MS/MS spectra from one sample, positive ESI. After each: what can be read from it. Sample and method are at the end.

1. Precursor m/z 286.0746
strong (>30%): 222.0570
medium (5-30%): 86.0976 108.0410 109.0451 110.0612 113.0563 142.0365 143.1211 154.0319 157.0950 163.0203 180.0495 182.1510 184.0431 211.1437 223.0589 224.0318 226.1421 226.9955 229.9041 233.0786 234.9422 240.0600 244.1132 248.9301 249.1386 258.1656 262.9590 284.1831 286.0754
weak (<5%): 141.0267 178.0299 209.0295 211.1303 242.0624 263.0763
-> Ion C12H16NO5S+, likely [M+H]+ of C12H15NO5S; structure open. Estimated probability 0.84. Retention 1.9 min.
Assigned peaks: 86.0976 C5H12N+ | 110.0612 C6H8NO+ | 154.0319 C7H8NOS+ | 163.0203 C9H7OS+ | 184.0431 C8H10NO2S+ | 222.0570 C11H12NO2S+ | 286.0754 C12H16NO5S+ precursor
Chance of each structure for C12H15NO5S [M+H]+: faropenem, CC(O)C1C(=O)N2C(C(=O)O)=C(C3CCCO3)SC12 26% | CC1(C)C(=O)Nc2cc(CC(=O)O)ccc2S1(O)O 5% | other 69%

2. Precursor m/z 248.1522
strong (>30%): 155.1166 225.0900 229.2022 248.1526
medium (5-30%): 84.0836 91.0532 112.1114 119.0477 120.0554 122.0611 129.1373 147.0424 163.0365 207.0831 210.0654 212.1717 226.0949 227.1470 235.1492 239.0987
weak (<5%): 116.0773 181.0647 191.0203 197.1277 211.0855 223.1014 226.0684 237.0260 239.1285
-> Fragments with one fitting formula: 112.1114 C7H14N+. Retention 2.3 min.

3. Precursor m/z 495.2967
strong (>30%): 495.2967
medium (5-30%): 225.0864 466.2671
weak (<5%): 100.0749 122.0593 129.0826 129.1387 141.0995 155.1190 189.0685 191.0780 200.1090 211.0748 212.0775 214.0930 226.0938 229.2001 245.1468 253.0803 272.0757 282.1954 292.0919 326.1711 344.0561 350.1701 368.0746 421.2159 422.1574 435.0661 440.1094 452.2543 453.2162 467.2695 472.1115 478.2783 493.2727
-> Composition C28H39N4O4+; not identified further. A better scan would help confirm this. Retention 2.3 min.

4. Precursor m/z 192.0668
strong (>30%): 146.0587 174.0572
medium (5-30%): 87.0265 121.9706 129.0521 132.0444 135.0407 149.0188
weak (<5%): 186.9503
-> Ion formula probably C10H10NO3+. A better scan would help confirm this. Retention 2.1 min.

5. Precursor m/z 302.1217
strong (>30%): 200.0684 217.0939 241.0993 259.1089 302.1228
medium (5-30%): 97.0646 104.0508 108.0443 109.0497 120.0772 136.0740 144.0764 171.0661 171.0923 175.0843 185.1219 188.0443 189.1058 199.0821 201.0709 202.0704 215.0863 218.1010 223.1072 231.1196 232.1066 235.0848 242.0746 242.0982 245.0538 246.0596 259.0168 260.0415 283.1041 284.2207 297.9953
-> Precursor loses C4H8 to 246.0596. Fragments with one fitting formula: 104.0508 C7H6N+. Retention 2.1 min.

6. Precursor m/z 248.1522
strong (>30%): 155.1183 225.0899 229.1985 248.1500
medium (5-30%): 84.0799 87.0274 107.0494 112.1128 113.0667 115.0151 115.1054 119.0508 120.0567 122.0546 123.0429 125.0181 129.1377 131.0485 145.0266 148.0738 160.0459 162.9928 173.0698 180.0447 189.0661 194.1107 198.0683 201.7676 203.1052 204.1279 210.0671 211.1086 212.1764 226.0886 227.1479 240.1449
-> Precursor loses HCl to 212.1764. Fragments with one fitting formula: 129.1377 C7H17N2+, 112.1128 C7H14N+, 84.0799 C5H10N+. Retention 2.3 min.

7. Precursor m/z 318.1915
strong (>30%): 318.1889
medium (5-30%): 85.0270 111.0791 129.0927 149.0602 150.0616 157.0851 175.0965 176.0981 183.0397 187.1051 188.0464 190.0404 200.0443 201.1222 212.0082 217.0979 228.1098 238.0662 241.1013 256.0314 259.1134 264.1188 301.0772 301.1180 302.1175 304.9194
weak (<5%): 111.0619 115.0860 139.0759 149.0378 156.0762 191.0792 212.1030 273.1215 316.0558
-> A weak lead: CAR 8:1;O2, C15H27NO6, [M+H]+. Retention 2.1 min.

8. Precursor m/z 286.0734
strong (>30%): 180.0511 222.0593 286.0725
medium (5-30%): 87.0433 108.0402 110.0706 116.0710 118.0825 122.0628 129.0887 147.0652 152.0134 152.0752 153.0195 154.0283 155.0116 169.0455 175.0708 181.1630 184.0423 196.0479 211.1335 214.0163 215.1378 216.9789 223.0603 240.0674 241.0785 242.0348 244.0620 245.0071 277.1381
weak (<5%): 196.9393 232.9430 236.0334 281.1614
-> Ion C12H16NO5S+, likely [M+H]+ of C12H15NO5S; structure open. A better scan would help confirm this. Estimated probability 0.78. Retention 1.9 min.
Assigned peaks: 87.0433 C4H7O2+ | 116.0710 C5H10NO2+ | 122.0628 C4H12NOS+ | 147.0652 C6H11O4+ | 153.0195 C7H5O4+ | 184.0423 C8H10NO2S+ | 214.0163 C8H8NO4S+ | 222.0593 C11H12NO2S+ | 240.0674 C11H14NO3S+ | 244.0620 C10H14NO4S+ | 286.0725 C12H16NO5S+ precursor
Chance of each structure for C12H15NO5S [M+H]+: faropenem, CC(O)C1C(=O)N2C(C(=O)O)=C(C3CCCO3)SC12 19% | CC1(C)C(=O)Nc2cc(CC(=O)O)ccc2S1(O)O 4% | other 77%

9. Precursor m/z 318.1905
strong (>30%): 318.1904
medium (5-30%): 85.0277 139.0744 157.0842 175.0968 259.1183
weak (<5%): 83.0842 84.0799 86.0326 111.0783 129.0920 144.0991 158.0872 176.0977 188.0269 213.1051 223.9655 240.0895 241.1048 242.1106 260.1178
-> Composition C15H28NO6+; not identified further. A better scan would help confirm this. Estimated probability 0.96. Retention 2.1 min.
Assigned peaks: 84.0799 C5H10N+ | 85.0277 C4H5O2+ | 129.0920 C7H13O2+ | 139.0744 C8H11O2+ | 175.0968 C8H15O4+ | 259.1183 C12H19O6+ | 318.1904 C15H28NO6+ precursor

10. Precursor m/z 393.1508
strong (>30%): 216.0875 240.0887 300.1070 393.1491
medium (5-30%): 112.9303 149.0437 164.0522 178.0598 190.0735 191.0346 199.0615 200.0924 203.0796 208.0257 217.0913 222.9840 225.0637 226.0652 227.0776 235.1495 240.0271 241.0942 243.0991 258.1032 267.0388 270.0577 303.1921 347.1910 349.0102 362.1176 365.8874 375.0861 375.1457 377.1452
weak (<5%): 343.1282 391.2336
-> Ion C16H21N6O6+, likely [M+H]+ of C16H20N6O6; structure open. A better scan would help confirm this. Estimated probability 0.71. Retention 2.3 min.
Assigned peaks: 149.0437 C5H9O5+ | 190.0735 C8H8N5O+ | 227.0776 C8H11N4O4+ | 240.0271 C8H6N3O6+ | 393.1491 C16H21N6O6+ precursor
Chance of each structure for C16H20N6O6 [M+H]+: COC(=O)NC(C(=O)OC)C(O)Cc1c(C)nc2n(C)c3nc[nH]c3c(=O)n12 28% | other 72%

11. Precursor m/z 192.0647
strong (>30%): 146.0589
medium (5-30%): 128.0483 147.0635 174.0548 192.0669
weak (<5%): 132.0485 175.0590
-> Ion C10H10NO3+, likely [M+H]+ of C10H9NO3; structure open. A better scan would help confirm this. Estimated probability 0.87. Retention 2.1 min.
Assigned peaks: 128.0483 C9H6N+ | 146.0589 C9H8NO+ | 174.0548 C10H8NO2+ | 192.0669 C10H10NO3+ precursor
Chance of each structure for C10H9NO3 [M+H]+: (2-oxo-2,3-dihydro-1H-indol-3-yl)acetic acid, O=C(O)CC1C(O)=Nc2ccccc21 31% | other 69%

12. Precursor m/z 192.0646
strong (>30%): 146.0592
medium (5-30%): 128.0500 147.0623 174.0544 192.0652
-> [M+H]+ of C10H9NO3, probably (2-oxo-2,3-dihydro-1H-indol-3-yl)acetic acid, O=C(O)CC1C(O)=Nc2ccccc21. Likely class: Indoles and derivatives. Estimated probability 0.78. Retention 2.2 min.
Assigned peaks: 128.0500 C9H6N+ | 146.0592 C9H8NO+ | 174.0544 C10H8NO2+ | 192.0652 C10H10NO3+ precursor
Chance of each structure for C10H9NO3 [M+H]+: (2-oxo-2,3-dihydro-1H-indol-3-yl)acetic acid, O=C(O)CC1C(O)=Nc2ccccc21 78% | 4-hydroxy-1,2-dihydroquinoline-2-carboxylic acid, O=C(O)C1C=C(O)c2ccccc2N1 3% | other 19%

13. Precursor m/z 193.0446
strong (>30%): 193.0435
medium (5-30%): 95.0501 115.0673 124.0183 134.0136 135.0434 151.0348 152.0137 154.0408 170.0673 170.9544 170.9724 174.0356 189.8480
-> Precursor loses C2H2O to 151.0348. Retention 2.4 min.

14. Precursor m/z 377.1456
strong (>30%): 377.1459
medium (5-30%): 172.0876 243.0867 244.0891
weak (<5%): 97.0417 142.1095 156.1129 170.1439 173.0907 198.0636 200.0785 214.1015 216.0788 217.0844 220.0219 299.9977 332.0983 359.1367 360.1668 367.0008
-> [M+H]+ of C17H20N4O6, probably Riboflavin, Cc1cc2nc3c(=O)[nH]c(=O)nc-3n(CC(O)C(O)C(O)CO)c2cc1C. Likely class: Pteridines and derivatives. Estimated probability 0.90. Retention 2.3 min.
Assigned peaks: 156.1129 C7H14N3O+ | 172.0876 C10H10N3+ | 359.1367 C17H19N4O5+ | 377.1459 C17H21N4O6+ precursor
Chance of each structure for C17H20N4O6 [M+H]+: Riboflavin, Cc1cc2nc3c(=O)[nH]c(=O)nc-3n(CC(O)C(O)C(O)CO)c2cc1C 90% | other 10%

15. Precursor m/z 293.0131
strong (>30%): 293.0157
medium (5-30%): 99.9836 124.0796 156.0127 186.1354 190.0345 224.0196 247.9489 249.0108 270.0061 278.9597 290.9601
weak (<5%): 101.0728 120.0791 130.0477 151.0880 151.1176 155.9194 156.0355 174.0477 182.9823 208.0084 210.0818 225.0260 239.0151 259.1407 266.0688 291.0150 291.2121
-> Ion formula probably C9H10N4NaO2S2+. A better scan would help confirm this. Retention 2.2 min.

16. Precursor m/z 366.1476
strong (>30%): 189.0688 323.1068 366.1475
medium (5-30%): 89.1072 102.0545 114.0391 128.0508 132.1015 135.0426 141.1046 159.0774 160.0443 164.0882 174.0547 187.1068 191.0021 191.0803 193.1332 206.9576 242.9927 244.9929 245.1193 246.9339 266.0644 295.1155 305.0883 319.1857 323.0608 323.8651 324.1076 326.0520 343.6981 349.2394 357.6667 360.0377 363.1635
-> Fragments with one fitting formula: 128.0508 C9H6N+, 102.0545 C4H8NO2+, 89.1072 C4H13N2+. Tentative formulas, best first: C17H24N3O4S+ (score 0.09, explains 60%). Retention 2.0 min.

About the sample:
Organism: Homo sapiens
MS platform: impact
Preparation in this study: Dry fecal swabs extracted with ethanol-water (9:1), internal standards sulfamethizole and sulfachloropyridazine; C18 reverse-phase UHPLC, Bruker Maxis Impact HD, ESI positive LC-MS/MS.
Material: feces
Time: day 18
Clinical group: healthy
Extract: ethanol-water (9:1)
Method: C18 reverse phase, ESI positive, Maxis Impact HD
Project: Malawi Legume Study
